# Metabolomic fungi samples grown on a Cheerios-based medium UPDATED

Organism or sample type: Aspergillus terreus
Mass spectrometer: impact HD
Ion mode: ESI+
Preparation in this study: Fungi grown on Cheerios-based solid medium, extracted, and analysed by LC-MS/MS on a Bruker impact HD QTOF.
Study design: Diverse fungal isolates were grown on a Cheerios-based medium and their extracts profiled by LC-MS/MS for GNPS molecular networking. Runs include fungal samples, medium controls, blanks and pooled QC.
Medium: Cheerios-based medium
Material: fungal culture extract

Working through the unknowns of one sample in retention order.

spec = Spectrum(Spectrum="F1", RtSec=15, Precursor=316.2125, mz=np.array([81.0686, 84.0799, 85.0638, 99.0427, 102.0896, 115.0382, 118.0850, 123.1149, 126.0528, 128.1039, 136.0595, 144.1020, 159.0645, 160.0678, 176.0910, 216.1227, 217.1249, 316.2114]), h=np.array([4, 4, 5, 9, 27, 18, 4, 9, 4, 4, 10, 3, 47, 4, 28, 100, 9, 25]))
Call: [M+H]+ of C16H29NO5; a weak lead is COC(=O)CCC(=O)OCCN1C(C)(C)CC(O)CC1(C)C or something close to it. Confidence 0.52.
Possible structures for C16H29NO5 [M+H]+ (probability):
  COC(=O)CCC(=O)OCCN1C(C)(C)CC(O)CC1(C)C 0.37
  C=C(CC(=O)OC)OOCCN1C(C)(C)CC(O)CC1(C)C 0.06
  COC(=O)CCC(=O)OCCN1C(C)(C)CCC(O)C1(C)C 0.03
  something else 0.54
Annotated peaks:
  316.2114 = C16H30NO5+ (precursor)
  216.1227 = C10H18NO4+
  176.0910 = C7H14NO4+
  159.0645 = C7H11O4+
  136.0595 = C4H10NO4+
  115.0382 = C5H7O3+
  99.0427 = C5H7O2+
  85.0638 = C5H9O+
  84.0799 = C5H10N+
  81.0686 = C6H9+

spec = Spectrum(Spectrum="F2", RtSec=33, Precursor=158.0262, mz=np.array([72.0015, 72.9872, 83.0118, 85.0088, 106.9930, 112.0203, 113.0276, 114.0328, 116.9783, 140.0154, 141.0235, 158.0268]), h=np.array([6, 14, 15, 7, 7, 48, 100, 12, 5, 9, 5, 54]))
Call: Composition C6H8NO2S+; not identified further. This scan alone may not settle the call.

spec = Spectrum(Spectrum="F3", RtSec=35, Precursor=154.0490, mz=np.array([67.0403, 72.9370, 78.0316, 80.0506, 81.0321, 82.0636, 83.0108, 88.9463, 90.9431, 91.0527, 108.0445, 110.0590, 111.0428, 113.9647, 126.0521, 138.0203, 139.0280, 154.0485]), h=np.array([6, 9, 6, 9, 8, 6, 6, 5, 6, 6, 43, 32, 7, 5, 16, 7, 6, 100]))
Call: Likely formula C7H7NO3 ([M+H]+, ion C7H8NO3+). Confidence 0.79.
Annotated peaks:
  154.0485 = C7H8NO3+ (precursor)
  111.0428 = C6H7O2+ (loss of HNCO)
  110.0590 = C6H8NO+ (loss of CO2)
  108.0445 = C6H6NO+ (loss of CH2O2)
  82.0636 = C5H8N+ (loss of C2O3)
  81.0321 = C5H5O+ (loss of C2H3NO2)

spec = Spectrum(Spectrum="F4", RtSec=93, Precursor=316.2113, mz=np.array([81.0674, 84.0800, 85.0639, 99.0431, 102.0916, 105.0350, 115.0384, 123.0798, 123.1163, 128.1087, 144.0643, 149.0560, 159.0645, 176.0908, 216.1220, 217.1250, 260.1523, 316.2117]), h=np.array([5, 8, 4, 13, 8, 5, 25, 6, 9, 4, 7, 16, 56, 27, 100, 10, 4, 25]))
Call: Tentatively COC(=O)CCC(=O)OCCN1C(C)(C)CC(O)CC1(C)C (C16H29NO5, [M+H]+). Confidence 0.51.
Possible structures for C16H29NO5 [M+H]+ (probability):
  COC(=O)CCC(=O)OCCN1C(C)(C)CC(O)CC1(C)C 0.51
  C=C(CC(=O)OC)OOCCN1C(C)(C)CC(O)CC1(C)C 0.06
  COC(=O)CCC(=O)OCCN1C(C)(C)CCC(O)C1(C)C 0.03
  something else 0.40
Annotated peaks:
  316.2117 = C16H30NO5+ (precursor)
  216.1220 = C10H18NO4+
  176.0908 = C7H14NO4+
  159.0645 = C7H11O4+
  144.0643 = C6H10NO3+
  123.1163 = C9H15+
  123.0798 = C8H11O+
  115.0384 = C5H7O3+
  102.0916 = C5H12NO+
  99.0431 = C5H7O2+
  84.0800 = C5H10N+

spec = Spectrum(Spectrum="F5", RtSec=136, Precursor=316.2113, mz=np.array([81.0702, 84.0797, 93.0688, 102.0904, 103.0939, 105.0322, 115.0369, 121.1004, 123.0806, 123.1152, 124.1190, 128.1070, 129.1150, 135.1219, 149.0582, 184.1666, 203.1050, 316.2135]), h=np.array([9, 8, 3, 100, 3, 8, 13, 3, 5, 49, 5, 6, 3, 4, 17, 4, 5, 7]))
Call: Likely formula C16H29NO5 ([M+H]+, ion C16H30NO5+). Likely class: Fatty Acyls. Confidence 0.89.
Possible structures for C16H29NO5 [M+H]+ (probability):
  COC(=O)CCC(=O)OCCN1C(C)(C)CC(O)CC1(C)C 0.11
  CC1(C)CC(OC(=O)CCCC(=O)O)CC(C)(C)N1CCO (in silico) 0.03
  COC(=O)CCC(=O)OC1CC(C)(C)N(CCO)C(C)(C)C1 (in silico) 0.03
  something else 0.83
Annotated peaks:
  316.2135 = C16H30NO5+ (precursor)
  203.1050 = C13H15O2+
  149.0582 = C9H9O2+
  128.1070 = C7H14NO+
  123.1152 = C9H15+
  123.0806 = C8H11O+
  105.0322 = C7H5O+
  102.0904 = C5H12NO+
  84.0797 = C5H10N+
  81.0702 = C6H9+

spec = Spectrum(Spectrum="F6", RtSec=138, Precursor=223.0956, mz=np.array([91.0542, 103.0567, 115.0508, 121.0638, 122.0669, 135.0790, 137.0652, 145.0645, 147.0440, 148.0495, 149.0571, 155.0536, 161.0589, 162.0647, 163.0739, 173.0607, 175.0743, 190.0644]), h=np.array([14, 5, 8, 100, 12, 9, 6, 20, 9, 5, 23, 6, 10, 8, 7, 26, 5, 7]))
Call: Likely formula C12H14O4 ([M+H]+, ion C12H15O4+). Confidence 0.81.
Annotated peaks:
  175.0743 = C11H11O2+ (loss of CH4O2)
  163.0739 = C10H11O2+ (loss of C2H4O2)
  161.0589 = C10H9O2+ (loss of C2H6O2)
  147.0440 = C9H7O2+ (loss of C3H8O2)
  145.0645 = C10H9O+ (loss of C2H6O3)
  135.0790 = C9H11O+ (loss of C3H4O3)
  121.0638 = C8H9O+
  91.0542 = C7H7+

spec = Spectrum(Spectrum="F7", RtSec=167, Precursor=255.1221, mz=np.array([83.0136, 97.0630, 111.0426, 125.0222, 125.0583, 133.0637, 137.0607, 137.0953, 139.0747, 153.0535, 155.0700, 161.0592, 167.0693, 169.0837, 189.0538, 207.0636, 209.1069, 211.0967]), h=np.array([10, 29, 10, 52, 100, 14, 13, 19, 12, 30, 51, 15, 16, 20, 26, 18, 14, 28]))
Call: Likely formula C13H18O5 ([M+H]+, ion C13H19O5+). Confidence 0.82.
Annotated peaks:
  211.0967 = C11H15O4+ (loss of C2H4O)
  207.0636 = C11H11O4+ (loss of C2H8O)
  189.0538 = C11H9O3+ (loss of C2H10O2)
  167.0693 = C9H11O3+ (loss of C4H8O2)
  161.0592 = C10H9O2+ (loss of C3H10O3)
  155.0700 = C8H11O3+
  153.0535 = C8H9O3+
  139.0747 = C8H11O2+
  137.0953 = C9H13O+
  133.0637 = C9H9O+
  125.0583 = C7H9O2+
  125.0222 = C6H5O3+
  111.0426 = C6H7O2+
  83.0136 = C4H3O2+

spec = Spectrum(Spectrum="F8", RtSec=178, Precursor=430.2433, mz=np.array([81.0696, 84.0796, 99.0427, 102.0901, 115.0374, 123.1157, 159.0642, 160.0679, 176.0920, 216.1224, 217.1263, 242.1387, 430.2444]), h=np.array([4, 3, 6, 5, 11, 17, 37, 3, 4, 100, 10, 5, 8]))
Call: Likely COC(=O)CCC(=O)OCCN1C(C)(C)CC(OC(=O)CCC(=O)OC)CC1(C)C (C21H35NO8, [M+H]+). Likely class: Carboxylic acids and derivatives. Confidence 0.78.
Possible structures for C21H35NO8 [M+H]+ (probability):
  COC(=O)CCC(=O)OCCN1C(C)(C)CC(OC(=O)CCC(=O)OC)CC1(C)C 0.78
  something else 0.22
Annotated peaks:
  430.2444 = C21H36NO8+ (precursor)
  242.1387 = C12H20NO4+
  216.1224 = C10H18NO4+
  176.0920 = C7H14NO4+
  159.0642 = C7H11O4+ from *CCOC(=O)CCC(=O)OC
  123.1157 = C9H15+
  115.0374 = C5H7O3+ from *C(=O)CCC(=O)OC
  102.0901 = C5H12NO+
  99.0427 = C5H7O2+

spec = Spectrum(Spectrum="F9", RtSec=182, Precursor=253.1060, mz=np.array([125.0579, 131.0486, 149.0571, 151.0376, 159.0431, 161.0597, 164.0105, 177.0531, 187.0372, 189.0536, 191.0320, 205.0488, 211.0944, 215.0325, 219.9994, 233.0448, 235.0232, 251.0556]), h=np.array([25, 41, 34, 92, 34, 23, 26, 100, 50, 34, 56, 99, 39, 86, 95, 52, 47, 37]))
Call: Likely formula C13H16O5 ([M+H]+, ion C13H17O5+). Confidence 0.78.
Annotated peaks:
  211.0944 = C11H15O4+ (loss of C2H2O)
  205.0488 = C11H9O4+ (loss of C2H8O)
  191.0320 = C10H7O4+ (loss of C3H10O)
  189.0536 = C11H9O3+ (loss of C2H8O2)
  187.0372 = C11H7O3+ (loss of C2H10O2)
  177.0531 = C10H9O3+ (loss of C3H8O2)
  161.0597 = C10H9O2+ (loss of C3H8O3)
  159.0431 = C10H7O2+ (loss of C3H10O3)
  151.0376 = C8H7O3+
  131.0486 = C9H7O+
  125.0579 = C7H9O2+

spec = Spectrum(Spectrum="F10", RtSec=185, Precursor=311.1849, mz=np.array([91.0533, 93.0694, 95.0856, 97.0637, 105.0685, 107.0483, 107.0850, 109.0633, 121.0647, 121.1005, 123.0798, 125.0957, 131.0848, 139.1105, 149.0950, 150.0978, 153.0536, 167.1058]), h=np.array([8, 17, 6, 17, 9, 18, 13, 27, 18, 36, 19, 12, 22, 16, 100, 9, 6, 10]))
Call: Likely formula C17H26O5 ([M+H]+, ion C17H27O5+). Confidence 0.77.
Annotated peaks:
  167.1058 = C10H15O2+
  153.0536 = C8H9O3+
  149.0950 = C10H13O+
  139.1105 = C9H15O+
  131.0848 = C10H11+
  125.0957 = C8H13O+
  123.0798 = C8H11O+
  121.1005 = C9H13+
  121.0647 = C8H9O+
  109.0633 = C7H9O+
  107.0850 = C8H11+
  107.0483 = C7H7O+
  105.0685 = C8H9+
  97.0637 = C6H9O+
  95.0856 = C7H11+
  93.0694 = C7H9+
  91.0533 = C7H7+

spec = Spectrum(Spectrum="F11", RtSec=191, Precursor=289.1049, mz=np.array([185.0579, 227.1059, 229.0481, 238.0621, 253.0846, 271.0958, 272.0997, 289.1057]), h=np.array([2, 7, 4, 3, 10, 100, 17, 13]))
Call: Composition C14H18NaO5+; not identified further. Another ion of the same compound would help confirm this.

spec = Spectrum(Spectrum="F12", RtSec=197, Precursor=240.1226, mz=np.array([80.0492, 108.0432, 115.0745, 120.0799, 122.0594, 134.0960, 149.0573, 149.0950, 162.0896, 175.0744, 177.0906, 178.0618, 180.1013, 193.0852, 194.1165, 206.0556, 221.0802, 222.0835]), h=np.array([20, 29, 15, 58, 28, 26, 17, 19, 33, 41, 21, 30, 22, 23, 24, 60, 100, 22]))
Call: Best ion formula, uncertain: C12H18NO4+. Confidence 0.69.
Annotated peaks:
  194.1165 = C11H16NO2+ (loss of CH2O2)
  193.0852 = C11H13O3+ (loss of CH5NO)
  180.1013 = C10H14NO2+ (loss of C2H4O2)
  178.0618 = C10H10O3+•
  177.0906 = C11H13O2+ (loss of CH5NO2)
  175.0744 = C11H11O2+ (loss of CH7NO2)
  162.0896 = C10H12NO+ (loss of C2H6O3)
  149.0950 = C10H13O+ (loss of C2H5NO3)
  134.0960 = C9H12N+
  122.0594 = C7H8NO+
  120.0799 = C8H10N+
  115.0745 = C6H11O2+
  108.0432 = C6H6NO+
  80.0492 = C5H6N+

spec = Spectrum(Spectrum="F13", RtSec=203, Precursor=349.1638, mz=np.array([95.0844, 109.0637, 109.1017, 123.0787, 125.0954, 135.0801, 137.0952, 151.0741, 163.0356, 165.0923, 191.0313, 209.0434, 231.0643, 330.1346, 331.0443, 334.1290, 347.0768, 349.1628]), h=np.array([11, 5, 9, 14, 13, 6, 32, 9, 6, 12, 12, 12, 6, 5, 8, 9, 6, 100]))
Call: Best ion formula, uncertain: C19H25O6+. Confidence 0.83.
Annotated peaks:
  349.1628 = C19H25O6+ (precursor)
  231.0643 = C13H11O4+
  209.0434 = C10H9O5+
  151.0741 = C9H11O2+
  137.0952 = C9H13O+
  135.0801 = C9H11O+
  125.0954 = C8H13O+
  123.0787 = C8H11O+
  109.1017 = C8H13+
  109.0637 = C7H9O+
  95.0844 = C7H11+

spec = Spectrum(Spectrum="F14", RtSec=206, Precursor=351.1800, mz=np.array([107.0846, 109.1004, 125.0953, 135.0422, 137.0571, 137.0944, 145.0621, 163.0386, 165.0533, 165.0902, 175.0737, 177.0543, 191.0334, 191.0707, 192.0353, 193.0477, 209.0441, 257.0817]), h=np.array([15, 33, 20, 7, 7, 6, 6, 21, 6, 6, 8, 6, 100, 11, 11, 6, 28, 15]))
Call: Likely formula C19H26O6 ([M+H]+, ion C19H27O6+). Confidence 0.80.
Annotated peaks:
  209.0441 = C10H9O5+
  193.0477 = C10H9O4+
  191.0707 = C11H11O3+
  191.0334 = C10H7O4+
  177.0543 = C10H9O3+
  175.0737 = C11H11O2+
  165.0902 = C10H13O2+
  165.0533 = C9H9O3+
  163.0386 = C9H7O3+
  137.0944 = C9H13O+
  135.0422 = C8H7O2+
  125.0953 = C8H13O+
  109.1004 = C8H13+
  107.0846 = C8H11+

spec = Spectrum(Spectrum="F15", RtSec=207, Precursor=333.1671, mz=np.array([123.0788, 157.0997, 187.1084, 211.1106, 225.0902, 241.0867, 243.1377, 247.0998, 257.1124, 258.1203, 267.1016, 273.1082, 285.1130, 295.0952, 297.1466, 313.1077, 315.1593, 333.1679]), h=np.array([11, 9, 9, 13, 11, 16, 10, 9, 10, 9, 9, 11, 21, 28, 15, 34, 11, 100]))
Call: Losses from the precursor: 2 H2O to 297.1466, C6H10O4 to 187.1084.

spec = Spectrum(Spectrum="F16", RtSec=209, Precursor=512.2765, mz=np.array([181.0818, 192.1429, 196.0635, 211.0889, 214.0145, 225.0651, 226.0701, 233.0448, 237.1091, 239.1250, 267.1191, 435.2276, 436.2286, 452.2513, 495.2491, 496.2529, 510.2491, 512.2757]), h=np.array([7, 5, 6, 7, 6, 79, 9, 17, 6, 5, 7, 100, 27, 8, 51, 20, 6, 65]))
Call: Best ion formula, uncertain: C28H38N3O6+. Confidence 0.61.
Annotated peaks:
  512.2757 = C28H38N3O6+ (precursor)
  495.2491 = C28H35N2O6+ (loss of NH3)
  452.2513 = C26H34N3O4+ (loss of C2H4O2)
  435.2276 = C26H31N2O4+ (loss of C2H7NO2)
  233.0448 = C12H9O5+
  225.0651 = C13H9N2O2+
  181.0818 = C5H13N2O5+

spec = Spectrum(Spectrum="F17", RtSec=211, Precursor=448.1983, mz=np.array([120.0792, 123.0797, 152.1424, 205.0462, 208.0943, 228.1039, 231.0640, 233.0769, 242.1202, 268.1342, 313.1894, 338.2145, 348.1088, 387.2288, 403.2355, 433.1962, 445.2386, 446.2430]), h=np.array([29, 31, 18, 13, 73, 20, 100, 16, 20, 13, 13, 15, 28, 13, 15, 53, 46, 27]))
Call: Losses from the precursor: C6H12O6 to 268.1342. Fragments with one fitting formula: 152.1424 C10H18N+.

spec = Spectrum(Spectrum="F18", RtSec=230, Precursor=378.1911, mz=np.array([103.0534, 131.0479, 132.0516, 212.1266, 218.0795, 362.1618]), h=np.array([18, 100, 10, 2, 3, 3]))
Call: Best ion formula, uncertain: C20H28NO6+. This scan alone may not settle the call. Confidence 0.81.
Annotated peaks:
  131.0479 = C9H7O+
  103.0534 = C8H7+

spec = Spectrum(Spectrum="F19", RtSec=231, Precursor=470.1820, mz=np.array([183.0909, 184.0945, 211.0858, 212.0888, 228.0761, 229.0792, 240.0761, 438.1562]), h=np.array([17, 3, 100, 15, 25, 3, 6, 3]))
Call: Composition C26H24N5O4+; not identified further. Likely class: Diazanaphthalenes. This scan alone may not settle the call. Confidence 0.95.
Annotated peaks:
  240.0761 = C13H10N3O2+
  228.0761 = C12H10N3O2+
  211.0858 = C13H11N2O+
  183.0909 = C12H11N2+

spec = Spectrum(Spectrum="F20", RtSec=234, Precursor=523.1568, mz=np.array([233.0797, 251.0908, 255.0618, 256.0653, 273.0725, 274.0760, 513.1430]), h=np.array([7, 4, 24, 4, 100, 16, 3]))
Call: Likely Citrinin, CC1=C2C(=COC(C)C2C)C(=O)C(C(=O)O)=C1O (C13H14O5, [2M+Na]+). Another ion of the same compound would help confirm this. Confidence 0.86.
Annotated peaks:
  255.0618 = C13H12NaO4+
  251.0908 = C13H15O5+
  233.0797 = C13H13O4+

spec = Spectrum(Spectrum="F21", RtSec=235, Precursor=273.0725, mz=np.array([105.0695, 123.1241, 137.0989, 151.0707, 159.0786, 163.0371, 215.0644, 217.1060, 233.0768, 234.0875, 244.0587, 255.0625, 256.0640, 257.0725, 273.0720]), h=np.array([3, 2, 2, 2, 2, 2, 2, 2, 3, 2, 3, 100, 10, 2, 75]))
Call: Best ion formula, uncertain: C13H14NaO5+. Confidence 0.79.
Annotated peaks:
  273.0720 = C13H14NaO5+ (precursor)
  255.0625 = C13H12NaO4+ (loss of H2O)

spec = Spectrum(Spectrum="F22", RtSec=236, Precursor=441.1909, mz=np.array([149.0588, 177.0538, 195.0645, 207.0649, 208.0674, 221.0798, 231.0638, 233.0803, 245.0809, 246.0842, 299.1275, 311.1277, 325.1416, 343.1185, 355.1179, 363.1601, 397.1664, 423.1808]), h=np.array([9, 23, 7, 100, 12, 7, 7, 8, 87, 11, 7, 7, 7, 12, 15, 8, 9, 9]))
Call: Likely formula C25H28O7 ([M+H]+, ion C25H29O7+). Confidence 0.79.
Possible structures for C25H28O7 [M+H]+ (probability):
  COc1c(C)c2c(c(O)c1CC=C(C)CCC(=O)Oc1ccc(C(C)O)cc1)C(=O)OC2 0.20
  something else 0.80
Annotated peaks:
  423.1808 = C25H27O6+ (loss of H2O)
  363.1601 = C23H23O4+ (loss of C2H6O3)
  355.1179 = C20H19O6+ (loss of C5H10O)
  343.1185 = C19H19O6+ (loss of C6H10O)
  325.1416 = C20H21O4+
  311.1277 = C19H19O4+
  299.1275 = C18H19O4+
  245.0809 = C14H13O4+
  233.0803 = C13H13O4+
  231.0638 = C13H11O4+
  221.0798 = C12H13O4+
  207.0649 = C11H11O4+
  195.0645 = C10H11O4+
  177.0538 = C10H9O3+
  149.0588 = C9H9O2+

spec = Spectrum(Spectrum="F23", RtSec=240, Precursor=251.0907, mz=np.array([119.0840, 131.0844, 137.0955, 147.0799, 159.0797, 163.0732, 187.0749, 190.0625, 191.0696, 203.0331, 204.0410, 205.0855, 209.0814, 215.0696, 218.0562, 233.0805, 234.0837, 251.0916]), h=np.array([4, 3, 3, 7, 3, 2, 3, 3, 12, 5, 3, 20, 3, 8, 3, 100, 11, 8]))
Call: Tentatively Citrinin, CC1=C2C(=COC(C)C2C)C(=O)C(C(=O)O)=C1O (C13H14O5, [M+H]+). Likely class: Benzopyrans. Confidence 0.51.
Possible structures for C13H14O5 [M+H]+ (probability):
  Citrinin, CC1=C2C(=COC(C)C2C)C(=O)C(C(=O)O)=C1O 0.51
  something else 0.49
Annotated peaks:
  251.0916 = C13H15O5+ (precursor)
  233.0805 = C13H13O4+ (loss of H2O)
  215.0696 = C13H11O3+ (loss of 2 H2O)
  205.0855 = C12H13O3+ (loss of CH2O2)
  203.0331 = C11H7O4+ (loss of C2H8O)
  191.0696 = C11H11O3+ (loss of C2H4O2)
  147.0799 = C10H11O+

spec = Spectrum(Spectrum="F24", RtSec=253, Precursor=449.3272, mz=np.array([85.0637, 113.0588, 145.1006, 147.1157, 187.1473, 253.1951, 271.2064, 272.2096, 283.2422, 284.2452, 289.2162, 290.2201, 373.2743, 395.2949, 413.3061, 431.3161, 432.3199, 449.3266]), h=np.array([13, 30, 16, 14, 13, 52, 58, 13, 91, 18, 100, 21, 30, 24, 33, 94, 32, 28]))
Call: Likely formula C27H44O5 ([M+H]+, ion C27H45O5+). Confidence 0.90.
Annotated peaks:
  449.3266 = C27H45O5+ (precursor)
  431.3161 = C27H43O4+ (loss of H2O)
  413.3061 = C27H41O3+ (loss of 2 H2O)
  395.2949 = C27H39O2+ (loss of 3 H2O)
  373.2743 = C24H37O3+ (loss of C3H8O2)
  289.2162 = C19H29O2+
  283.2422 = C21H31+
  271.2064 = C19H27O+
  187.1473 = C14H19+
  147.1157 = C11H15+
  145.1006 = C11H13+
  113.0588 = C6H9O2+
  85.0637 = C5H9O+

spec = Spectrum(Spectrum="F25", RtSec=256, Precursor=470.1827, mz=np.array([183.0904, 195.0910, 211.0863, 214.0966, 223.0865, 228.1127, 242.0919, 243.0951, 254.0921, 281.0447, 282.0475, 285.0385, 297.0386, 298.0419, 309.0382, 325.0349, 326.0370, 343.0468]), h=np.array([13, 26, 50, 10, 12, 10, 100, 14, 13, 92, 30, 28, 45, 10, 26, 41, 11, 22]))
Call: Best ion formula, uncertain: C26H24N5O4+. This scan alone may not settle the call. Confidence 0.75.
Possible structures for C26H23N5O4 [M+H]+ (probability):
  Fumiquinazoline K, CN1C(=O)C2CC3(O)c4ccccc4N4C(=O)C5(CC5)N(CC1c1nc5ccccc5c(=O)n12)C43 0.17
  something else 0.83
Annotated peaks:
  254.0921 = C14H12N3O2+
  242.0919 = C13H12N3O2+
  228.1127 = C13H14N3O+
  223.0865 = C14H11N2O+
  214.0966 = C12H12N3O+
  211.0863 = C13H11N2O+
  195.0910 = C13H11N2+
  183.0904 = C12H11N2+
